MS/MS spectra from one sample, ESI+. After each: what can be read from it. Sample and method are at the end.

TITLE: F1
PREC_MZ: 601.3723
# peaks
98.9873:6
121.1053:5
128.9496:7
133.1004:6 "C10H13+"
145.0991:5
149.1320:6 "C11H17+"
159.1147:5
181.0121:12
185.1275:5
199.0171:43
201.1632:7 "C15H21+"
217.0308:100 "C6H10NaO7+"
218.0361:7
231.2264:4
236.2371:10
240.0392:5
258.0596:5
262.9352:5
273.2258:5
299.2755:6 "C22H35+"
312.1787:5
340.2151:5
357.2257:6
367.3279:17
368.3441:11
385.3260:7
386.3469:5
Assignment: Ion C33H54NaO8+, likely [M+Na]+ of C33H54O8; structure open. Class: Steroids and steroid derivatives. (p = 0.86). RT = 397 s

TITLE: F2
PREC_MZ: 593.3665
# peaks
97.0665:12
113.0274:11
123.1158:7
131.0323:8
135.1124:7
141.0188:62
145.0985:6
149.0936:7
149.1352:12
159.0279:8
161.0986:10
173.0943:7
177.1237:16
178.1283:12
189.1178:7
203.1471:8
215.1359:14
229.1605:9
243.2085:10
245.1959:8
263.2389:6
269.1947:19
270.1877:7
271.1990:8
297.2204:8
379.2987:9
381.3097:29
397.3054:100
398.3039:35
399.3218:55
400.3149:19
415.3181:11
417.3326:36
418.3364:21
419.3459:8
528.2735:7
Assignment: Tentative composition C33H53O9+. Much of the strong signal is not assigned to this ion. RT = 322 s

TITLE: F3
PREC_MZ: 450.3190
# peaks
95.0871:17
107.0843:17 "C8H11+"
121.1018:18 "C9H13+"
133.1011:16 "C10H13+"
135.1196:29
145.1018:15 "C11H13+"
147.1152:30 "C11H15+"
149.1315:20 "C11H17+"
158.0814:26 "C7H12NO3+ from *C(C)CCC(=O)NCC(=O)O"
159.1150:20 "C12H15+"
161.1334:20 "C12H17+"
173.1333:14 "C13H17+"
175.1459:13
177.1290:24
187.1484:23 "C14H19+"
189.1609:13
199.1488:16 "C15H19+"
201.1655:25
203.1436:23 "C14H19O+"
211.1494:43 "C16H19+"
215.1794:49 "C16H23+"
217.1618:15
225.1625:18 "C17H21+"
227.1776:17 "C17H23+"
229.1596:37 "C16H21O+"
229.1962:18 "C17H25+"
239.1778:25 "C18H23+"
243.1710:17
243.2104:14 "C18H27+"
318.2046:15 "C19H28NO3+ (C7H16O2 lost)"
321.2562:63 "C24H33+ (C2H11NO5 lost)"
322.2646:18
339.2695:92 "C24H35O+ (C2H9NO4 lost)"
340.2575:18
414.2988:100 "C26H40NO3+ (2 H2O lost)"
415.3019:23
Assignment: [M+H]+ of C26H43NO5, probably Glycoursodeoxycholic acid, CC(CCC(=O)NCC(=O)O)C1CCC2C3C(O)CC4CC(O)CCC4(C)C3CCC12C. Class: Steroids and steroid derivatives. (p = 0.81). RT = 307 s.
Chance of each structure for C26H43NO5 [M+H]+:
- Glycoursodeoxycholic acid, CC(CCC(=O)NCC(=O)O)C1CCC2C3C(O)CC4CC(O)CCC4(C)C3CCC12C (0.81)
- glycodeoxycholic acid, CC(CCC(=O)NCC(=O)O)C1CCC2C3CCC4CC(O)CCC4(C)C3CC(O)C12C (0.03)
- something else (0.16)

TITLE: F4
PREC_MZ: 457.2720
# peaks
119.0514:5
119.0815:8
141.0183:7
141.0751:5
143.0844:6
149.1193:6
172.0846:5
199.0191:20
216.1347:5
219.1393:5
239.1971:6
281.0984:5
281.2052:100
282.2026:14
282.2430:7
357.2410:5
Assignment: Tentative composition C24H42O6P+. This ion alone may not settle the call. RT = 312 s

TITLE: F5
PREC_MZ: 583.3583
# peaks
107.0804:5
123.1159:6 "C9H15+"
141.0228:11
145.0975:6
147.1202:8
157.0137:8 "C6H5O5+"
162.9986:22 "C6H4NaO4+"
171.1160:5 "C13H15+"
187.1452:5
188.9407:5
189.1649:8 "C14H21+"
199.0217:100
201.1619:8
204.1846:7
205.0970:5
213.1588:5
215.1492:6
215.1789:11 "C16H23+"
217.0332:39
218.0337:12
242.1967:6
255.1933:7
256.2084:8
283.2426:8 "C21H31+"
302.0012:7
311.2660:7
323.1888:5
352.9455:6
353.3181:30
354.3098:5
365.3131:5
371.3240:14
372.3340:9
558.0253:9
566.1309:5
583.3549:32 "C33H52NaO7+ precursor"
Assignment: Tentative composition C33H52NaO7+. (p = 0.52). RT = 324 s

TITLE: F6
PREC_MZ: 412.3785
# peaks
95.0814:5
102.0704:4
102.0920:13 "C5H12NO+"
119.0847:5 "C9H11+"
123.1206:4
128.0993:4
133.0942:3
135.0938:5
147.1174:5 "C11H15+"
149.0957:3
163.1472:3
184.1613:4
201.1570:4
203.1479:3
203.1848:4
211.1434:3
215.1842:4
237.1462:3
255.2298:100 "C16H31O2+ (C9H19NO lost)"
256.2029:3
256.2313:16
265.1797:3
272.2602:12 "C16H34NO2+ (C9H16O lost)"
277.0294:3
278.8891:3
298.9087:3
312.2009:4
312.2854:94
313.2250:3
313.2898:12
314.3027:4 "C19H40NO2+ (C6H10O lost)"
321.2559:3
337.2057:4
338.3030:4
412.3784:24 "C25H50NO3+ precursor"
Assignment: Ion C25H50NO3+, likely [M+H]+ of C25H49NO3; structure open. Class: Fatty Acyls. This scan alone may not settle the call. (p = 0.84). RT = 347 s.
Chance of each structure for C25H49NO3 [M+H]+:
- CCCCCCCCCCCCCC(=O)OCCN1C(C)(C)CC(O)CC1(C)C (in silico) (0.16)
- something else (0.84)

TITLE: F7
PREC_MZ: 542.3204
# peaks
104.0726:2
104.1071:35 "C5H14NO+"
105.0675:3
109.1009:2
146.9477:4 "C3O5P+"
146.9840:25 "C4H4O4P+"
148.1212:3
173.1339:2
176.9929:5
177.1223:2
184.0747:27
190.9666:2
206.0617:3
228.9793:3
238.9688:2
244.1407:2
263.2402:2
293.2108:2
307.1305:2
331.1402:2
337.2300:4
337.2704:18
338.2808:5
338.9276:3
359.2428:3
360.2466:2
365.1458:2
439.2166:4
483.1246:5
483.2437:100 "C23H41NaO7P+ (C3H9N lost)"
484.2504:26
485.1749:3
485.2556:6
539.2664:2
542.3192:12 "C26H50NNaO7P+ precursor"
Assignment: Ion C26H50NNaO7P+, likely [M+Na]+ of C26H50NO7P; structure open. Class: Glycerophospholipids. (p = 0.96). RT = 345 s

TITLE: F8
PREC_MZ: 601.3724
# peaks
109.0886:3
109.1025:5 "C8H13+"
121.0995:3
123.1166:3
141.0137:3
143.0724:3
145.0991:3
149.1292:3
152.1120:3
157.1044:3
162.9971:7
164.0031:3
181.0103:13 "C6H6NaO5+"
182.0115:3
187.1377:4
199.0207:100 "C6H8NaO6+"
199.9978:4
200.0284:3
213.1670:7
217.0330:40
218.0294:3
219.0409:3
222.9111:3
224.0417:3
232.9944:3
240.0500:3
271.1107:3
285.2450:3
367.3307:5
390.3503:3
425.2465:5 "C21H38NaO7+ (C12H16O lost)"
426.2603:3
427.2773:5 "C25H40NaO4+ (C8H14O4 lost)"
544.2745:3
599.3357:3
601.3801:22
Assignment: Ion C33H54NaO8+, likely [M+Na]+ of C33H54O8; structure open. Class: Steroids and steroid derivatives. This scan alone may not settle the call. (p = 0.78). RT = 351 s

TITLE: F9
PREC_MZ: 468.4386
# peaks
102.0939:26
115.0667:2
123.1196:4
128.1031:3
184.0804:3
311.2926:78 "C20H39O2+ (C9H19NO lost)"
312.2473:2
312.2946:17
313.2937:3
328.3214:10 "C20H42NO2+ (C9H16O lost)"
329.3150:2
368.3492:100 "C23H46NO2+ (C6H12O lost)"
369.3553:29
412.3639:2
468.4387:40 "C29H58NO3+ precursor"
Assignment: Tentatively CCCCCCCCCCCCCCCCCC(=O)OCCN1C(C)(C)CC(O)CC1(C)C or a related isomer (C29H57NO3, [M+H]+). Class: Fatty Acyls. This scan alone may not settle the call. (p = 0.70). RT = 399 s.
Chance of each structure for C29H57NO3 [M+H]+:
- CCCCCCCCCCCCCCCCCC(=O)OCCN1C(C)(C)CC(O)CC1(C)C (0.70)
- something else (0.30)

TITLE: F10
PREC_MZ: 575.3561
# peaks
95.0143:5
107.0877:4
109.0644:6 "C7H9O+"
113.0226:4 "C5H5O3+"
119.0876:5
135.1201:7
141.0186:38 "C6H5O4+"
145.1022:4 "C11H13+"
147.1145:4
149.1328:5 "C11H17+"
157.1082:5
159.0279:12 "C6H7O5+"
161.1322:6 "C12H17+"
173.1017:4
189.1667:4
199.1457:4
201.1245:4
213.1204:5
243.1666:4
253.1945:4
257.1924:6
263.2360:19
264.2446:5
271.2106:5
313.2567:5
341.2953:5
365.3082:5
381.2703:5
381.3063:13
382.3208:8
383.3320:18 "C27H43O+ (C4H9NaO7 lost)"
384.3365:4
399.3225:100 "C25H44NaO2+ (C6H8O6 lost)"
400.3267:28
401.3393:9
459.2442:4
Assignment: Tentative composition C31H52NaO8+. This ion alone may not settle the call. (p = 0.76). RT = 363 s

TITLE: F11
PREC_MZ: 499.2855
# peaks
104.1073:3
125.0007:4
126.0214:6
135.1197:2
157.0969:3
162.9974:7
163.1501:3
175.1102:3
177.1246:3
181.0134:5 "C8H5O5+"
184.0744:5
189.1607:2
199.0171:17
201.1463:5 "C11H21O3+"
201.1680:8
202.1641:3
208.0621:5
215.1811:8 "C16H23+"
216.9852:3
217.0353:11 "C8H9O7+"
243.1459:2
257.1888:2
262.0773:5
288.1264:3
321.2541:4
323.1470:2
323.2523:100 "C18H36NaO3+ (C6H8O6 lost)"
324.2562:16
325.2673:4
339.2184:2
339.2758:6
359.2660:3
365.2598:4
464.1721:3
464.2634:4
464.2904:7
Assignment: Tentative composition C24H44NaO9+. This scan alone may not settle the call. (p = 0.79). RT = 335 s

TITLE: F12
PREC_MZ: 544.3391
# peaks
104.1095:24
125.0007:4 "C2H6O4P+"
146.9797:7
184.0726:100 "C5H15NO4P+"
185.0767:5
483.1987:3
483.2454:13
484.2384:6
526.3272:2
544.3465:3
Assignment: Likely the lipid LPC 20:4 (C28H50NO7P, [M+H]+). (p = 0.71). RT = 348 s

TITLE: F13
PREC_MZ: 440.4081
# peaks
102.0949:5
145.1011:3
283.2644:61 "C18H35O2+ (C9H19NO lost)"
284.2596:20 "C17H34NO2+ (C10H20O lost)"
300.2873:12 "C18H38NO2+ (C9H16O lost)"
301.2537:4
301.2914:4
326.3079:3
340.3208:100 "C21H42NO2+ (C6H12O lost)"
341.3175:13 "C25H41+ (C2H13NO3 lost)"
342.3267:8
440.4048:29 "C27H54NO3+ precursor"
Assignment: Ion C27H54NO3+, likely [M+H]+ of C27H53NO3; structure open. Class: Fatty Acyls. This scan alone may not settle the call. (p = 0.90). RT = 373 s.
Chance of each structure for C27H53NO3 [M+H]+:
- CCCCCCCCCCCCCCCC(=O)OCCN1C(C)(C)CC(O)CC1(C)C (in silico) (0.19)
- something else (0.81)

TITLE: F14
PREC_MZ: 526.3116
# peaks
97.0649:4
98.9852:6 "H4O4P+"
104.1096:11
106.0569:3
125.0010:4
132.1005:2
135.1209:3
155.0146:7
173.0215:10
184.0723:100 "C5H15NO4P+"
184.8329:2
185.0764:7
186.0751:3
193.1968:2
249.2629:2
267.2556:4
308.2932:3
339.0584:2
341.2267:8
341.3027:69 "C21H41O3+ (C3H8NO6P lost)"
342.3109:14
354.3007:9 "C21H40NO3+ (C3H9O6P lost)"
355.2762:4
355.3071:3
401.0105:2
416.9398:2
435.0163:2
437.2100:2
447.2874:2
524.3655:4
Assignment: A weak lead: LPS 18:0, C24H48NO9P, [M+H]+. (p = 0.56). RT = 392 s

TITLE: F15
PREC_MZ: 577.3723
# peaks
97.0651:10 "C6H9O+"
109.0656:28 "C7H9O+"
109.1032:3
110.0662:5
121.1024:5 "C9H13+"
123.1202:2
140.9994:5
141.0193:21 "C6H5O4+"
142.0164:3
145.0995:3
147.1208:4
159.0307:7
159.1223:3
161.0821:2
161.1355:3
163.1508:2
173.1295:3
177.1453:4
184.0703:2
187.1491:3
191.1442:2
219.1746:3
253.1900:2
257.1846:2
329.1806:3
365.2871:2
365.3197:6 "C27H41+"
383.3291:17 "C27H43O+ (C6H10O7 lost)"
384.2571:2
384.3202:3
401.2232:2
401.3407:100 "C27H45O2+ (C6H8O6 lost)"
402.3396:34
403.3423:4
462.2249:2
560.3654:2
Assignment: Ion C33H53O8+, likely [M+H]+ of C33H52O8; structure open. Class: Steroids and steroid derivatives. (p = 0.88). RT = 369 s.
Chance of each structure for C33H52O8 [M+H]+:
- CC(CCCC(C)C1CCC2C3CCC4=CC(=O)CCC4(C)C3CCC12C)COC1OC(C(=O)O)C(O)C(O)C1O (in silico) (0.13)
- something else (0.87)

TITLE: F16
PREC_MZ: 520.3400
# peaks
104.1078:10 "C5H14NO+"
109.0655:2
124.9948:6
135.0087:2
146.9811:5
147.9856:3
148.0047:7
163.0232:3
164.9958:3
181.0278:2
184.0732:100 "C5H15NO4P+"
185.0750:10
258.1145:2
313.2762:15 "C19H37O3+"
314.2649:3
337.2763:3
338.2717:2
459.2454:3
486.2635:5
502.3260:2
520.3396:7 "C26H51NO7P+ precursor"
Assignment: A weak lead: LPC 18:2, C26H50NO7P, [M+H]+. (p = 0.52). RT = 349 s

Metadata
Source given for the study: animalia
Acquired on: maXis
Preparation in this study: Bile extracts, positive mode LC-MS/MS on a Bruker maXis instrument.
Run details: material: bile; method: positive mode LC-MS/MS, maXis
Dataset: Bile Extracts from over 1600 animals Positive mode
